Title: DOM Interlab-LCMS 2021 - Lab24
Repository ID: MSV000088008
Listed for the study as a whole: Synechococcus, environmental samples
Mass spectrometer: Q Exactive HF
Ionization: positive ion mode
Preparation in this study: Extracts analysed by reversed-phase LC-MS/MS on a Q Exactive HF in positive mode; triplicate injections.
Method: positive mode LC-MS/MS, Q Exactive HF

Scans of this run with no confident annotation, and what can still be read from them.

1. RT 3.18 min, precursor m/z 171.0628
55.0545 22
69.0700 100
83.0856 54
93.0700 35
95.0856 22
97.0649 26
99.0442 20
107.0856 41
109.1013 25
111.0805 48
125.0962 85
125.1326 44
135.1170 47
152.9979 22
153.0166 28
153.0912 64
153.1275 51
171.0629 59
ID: C6H12NaO4+; most likely C6H12O4 as [M+Na]+. No structure assigned. Some main peaks are unassigned, so the spectrum may be mixed.

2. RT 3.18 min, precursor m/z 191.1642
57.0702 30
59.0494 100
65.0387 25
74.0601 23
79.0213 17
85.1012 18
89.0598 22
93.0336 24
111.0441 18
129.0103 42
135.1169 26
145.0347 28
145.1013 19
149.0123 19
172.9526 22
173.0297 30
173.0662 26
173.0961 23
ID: Tentative composition C10H23O3+.

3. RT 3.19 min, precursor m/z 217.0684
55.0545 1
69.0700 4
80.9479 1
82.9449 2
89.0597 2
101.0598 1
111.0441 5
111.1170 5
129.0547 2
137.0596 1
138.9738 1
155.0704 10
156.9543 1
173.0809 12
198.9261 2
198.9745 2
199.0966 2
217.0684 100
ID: Tentative composition C7H14NaO6+. This ion alone may not settle the call.

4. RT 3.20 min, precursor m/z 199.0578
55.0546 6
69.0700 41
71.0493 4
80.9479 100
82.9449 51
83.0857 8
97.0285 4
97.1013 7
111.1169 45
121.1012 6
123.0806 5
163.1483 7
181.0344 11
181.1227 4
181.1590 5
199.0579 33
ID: Tentative composition C7H12NaO5+. Some main peaks are unassigned, so the spectrum may be mixed.

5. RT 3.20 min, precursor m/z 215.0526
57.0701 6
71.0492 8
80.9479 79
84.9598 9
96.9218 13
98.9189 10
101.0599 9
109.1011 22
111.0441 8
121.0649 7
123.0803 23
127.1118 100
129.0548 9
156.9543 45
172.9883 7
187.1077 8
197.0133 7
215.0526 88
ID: Tentative composition C7H12NaO6+.

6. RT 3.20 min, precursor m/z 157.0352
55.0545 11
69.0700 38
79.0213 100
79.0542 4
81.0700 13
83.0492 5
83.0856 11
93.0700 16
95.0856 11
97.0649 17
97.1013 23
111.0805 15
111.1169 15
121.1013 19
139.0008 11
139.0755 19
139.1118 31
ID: Tentative composition C4H13O2S2+. Some main peaks are unassigned, so the spectrum may be mixed.

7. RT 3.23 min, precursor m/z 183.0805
57.0702 4
81.0699 7
95.0492 6 C6H7O+
95.0855 13
98.9842 11
105.0336 100 C7H5O+
109.1012 10
123.0804 7
123.1167 10
127.0156 6
137.0964 4
137.1328 6
147.1169 6
165.0070 8
165.0609 5
165.0912 10
165.1274 8
183.0807 54 C13H11O+ precursor
ID: Tentatively Benzophenone, O=C(c1ccccc1)c1ccccc1 or a related isomer (C13H10O, [M+H]+). Confidence 0.55.
Structure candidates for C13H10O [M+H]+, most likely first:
Benzophenone, O=C(c1ccccc1)c1ccccc1: 0.25
none of these: 0.75

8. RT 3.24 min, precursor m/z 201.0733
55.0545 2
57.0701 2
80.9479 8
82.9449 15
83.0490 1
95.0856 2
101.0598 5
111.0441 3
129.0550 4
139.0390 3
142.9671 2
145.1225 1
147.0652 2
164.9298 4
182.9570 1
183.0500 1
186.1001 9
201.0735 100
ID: Tentative composition C7H14NaO5+.

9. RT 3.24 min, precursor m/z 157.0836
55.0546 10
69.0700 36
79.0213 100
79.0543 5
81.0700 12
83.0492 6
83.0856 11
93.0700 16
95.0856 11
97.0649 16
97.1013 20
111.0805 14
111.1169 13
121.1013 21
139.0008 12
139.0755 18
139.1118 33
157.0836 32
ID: C6H14NaO3+; most likely C6H14O3 as [M+Na]+. No structure assigned. Some main peaks are unassigned, so the spectrum may be mixed.

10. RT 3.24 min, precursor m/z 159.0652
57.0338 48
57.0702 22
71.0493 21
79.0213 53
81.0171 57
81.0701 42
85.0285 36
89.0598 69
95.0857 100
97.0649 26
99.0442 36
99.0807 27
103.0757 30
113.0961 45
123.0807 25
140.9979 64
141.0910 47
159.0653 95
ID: C7H11O4+; most likely C7H10O4 as [M+H]+. No structure assigned.

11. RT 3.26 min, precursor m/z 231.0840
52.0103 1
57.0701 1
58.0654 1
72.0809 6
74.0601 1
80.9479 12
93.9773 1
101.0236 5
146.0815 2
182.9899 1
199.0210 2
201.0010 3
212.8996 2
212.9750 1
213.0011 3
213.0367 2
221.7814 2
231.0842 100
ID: Small ions: 74.0601 C3H8NO+, 72.0809 C4H10N+, 58.0654 C3H8N+, 57.0701 C4H9+. No formula scored well. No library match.

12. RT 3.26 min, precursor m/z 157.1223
55.0546 11 C4H7+
69.0700 39 C5H9+
79.0213 100
79.0543 5 C6H7+
81.0699 12 C6H9+
83.0492 5 C5H7O+
83.0855 12 C6H11+
93.0700 16 C7H9+
95.0856 12 C7H11+
97.0649 16 C6H9O+
97.1013 22 C7H13+
111.0806 17 C7H11O+
111.1169 17 C8H15+
121.1013 21 C9H13+
139.0009 13
139.0755 20
139.1119 31 C9H15O+
157.1224 12 C9H17O2+ precursor
ID: C9H17O2+; most likely C9H16O2 as [M+H]+. No structure assigned. Confidence 0.95.
Structure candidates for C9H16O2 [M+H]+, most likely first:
Delta-nonalactone, CCCCC1CCCC(=O)O1: 0.10
none of these: 0.90

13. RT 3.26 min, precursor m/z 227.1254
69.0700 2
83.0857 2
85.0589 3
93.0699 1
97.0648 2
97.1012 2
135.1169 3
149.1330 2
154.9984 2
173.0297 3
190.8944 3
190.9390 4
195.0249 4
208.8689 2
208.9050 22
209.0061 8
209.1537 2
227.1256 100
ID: Tentative composition C10H20NaO4+. This scan alone may not settle the call.

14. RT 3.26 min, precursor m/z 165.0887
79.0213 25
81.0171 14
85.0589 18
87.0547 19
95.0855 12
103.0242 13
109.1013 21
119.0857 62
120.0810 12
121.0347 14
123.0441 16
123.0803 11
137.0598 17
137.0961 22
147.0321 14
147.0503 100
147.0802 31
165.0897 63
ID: Small ions: 123.0803 C8H11O+, 120.0810 C8H10N+, 109.1013 C8H13+, 95.0855 C7H11+. No formula scored well. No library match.

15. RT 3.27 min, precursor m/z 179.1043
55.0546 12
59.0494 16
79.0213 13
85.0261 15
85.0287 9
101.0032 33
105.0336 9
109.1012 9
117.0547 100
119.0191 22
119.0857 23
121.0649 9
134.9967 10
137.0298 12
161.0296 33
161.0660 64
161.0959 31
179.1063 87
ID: Small ions: 121.0649 C8H9O+, 117.0547 C5H9O3+, 109.1012 C8H13+, 85.0287 C4H5O2+, 59.0494 C3H7O+, 55.0546 C4H7+. No formula scored well. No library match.

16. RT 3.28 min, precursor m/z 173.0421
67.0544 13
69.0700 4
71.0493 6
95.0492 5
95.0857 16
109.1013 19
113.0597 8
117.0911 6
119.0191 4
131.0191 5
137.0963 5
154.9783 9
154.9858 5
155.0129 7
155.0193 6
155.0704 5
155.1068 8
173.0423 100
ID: Small ions: 71.0493 C4H7O+. No formula scored well. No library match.

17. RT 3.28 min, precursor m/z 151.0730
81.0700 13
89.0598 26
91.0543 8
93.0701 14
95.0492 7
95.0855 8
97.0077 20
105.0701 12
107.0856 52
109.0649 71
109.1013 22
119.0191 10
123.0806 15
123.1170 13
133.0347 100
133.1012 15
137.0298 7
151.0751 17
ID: Composition C9H11O2+; not identified further.

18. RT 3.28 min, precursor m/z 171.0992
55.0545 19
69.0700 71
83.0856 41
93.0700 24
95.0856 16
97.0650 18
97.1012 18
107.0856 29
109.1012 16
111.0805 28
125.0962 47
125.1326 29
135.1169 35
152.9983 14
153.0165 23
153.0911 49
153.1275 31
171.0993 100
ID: Small ions: 97.0650 C6H9O+. No formula scored well. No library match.

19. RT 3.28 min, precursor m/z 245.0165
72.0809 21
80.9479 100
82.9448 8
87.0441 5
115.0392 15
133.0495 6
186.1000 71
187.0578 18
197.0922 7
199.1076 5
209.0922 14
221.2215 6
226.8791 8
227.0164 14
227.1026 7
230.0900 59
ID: No formula scored well. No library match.

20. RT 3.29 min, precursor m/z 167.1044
93.0701 13 C7H9+
97.0286 11 C5H5O2+
103.0240 8
107.0857 24 C8H11+
109.0650 12 C7H9O+
111.0207 13
121.0349 13
121.1013 29 C9H13+
125.0962 10 C8H13O+
131.0191 29
131.0858 7 C10H11+
139.0756 13 C8H11O2+
149.0125 17
149.0295 30
149.0460 7
149.0965 19 C10H13O+
149.1326 21
167.1068 100 C10H15O2+ precursor
ID: Composition C10H15O2+; not identified further. Confidence 0.92.

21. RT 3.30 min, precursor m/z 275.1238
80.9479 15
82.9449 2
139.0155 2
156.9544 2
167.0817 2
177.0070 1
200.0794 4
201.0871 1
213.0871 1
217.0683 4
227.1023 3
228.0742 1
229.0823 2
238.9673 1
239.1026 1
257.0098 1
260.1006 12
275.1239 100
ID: C11H19N2O6+; most likely C11H18N2O6 as [M+H]+. No structure assigned.

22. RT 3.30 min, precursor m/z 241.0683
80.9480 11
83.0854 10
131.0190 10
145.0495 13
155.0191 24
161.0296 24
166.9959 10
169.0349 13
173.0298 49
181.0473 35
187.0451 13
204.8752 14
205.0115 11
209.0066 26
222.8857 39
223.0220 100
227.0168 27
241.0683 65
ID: Composition C9H14NaO6+; not identified further.

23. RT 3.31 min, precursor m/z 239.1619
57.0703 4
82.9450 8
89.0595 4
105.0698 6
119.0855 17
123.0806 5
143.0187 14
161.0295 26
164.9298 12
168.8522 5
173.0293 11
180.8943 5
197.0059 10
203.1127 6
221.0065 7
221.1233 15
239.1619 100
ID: Tentative composition C12H24NaO3+. This ion alone may not settle the call.

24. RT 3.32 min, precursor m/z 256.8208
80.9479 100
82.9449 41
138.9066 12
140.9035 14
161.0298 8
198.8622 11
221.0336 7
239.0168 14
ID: Likely inorganic or metal-containing ion. Confidence 0.80.

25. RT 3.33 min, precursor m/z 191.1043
57.0702 14 C4H9+
59.0494 68 C3H7O+
65.0388 16 C5H5+
73.0285 14 C3H5O2+
74.0601 16
89.0597 13
93.0335 20 C6H5O+
129.0103 27
129.0546 11
135.1168 13
145.0347 14
145.0650 12
172.9528 13
172.9787 13
173.0296 12
173.0661 17
173.0958 13
191.1042 100 C10H16NaO2+ precursor
ID: Tentative composition C10H16NaO2+. Confidence 0.89.
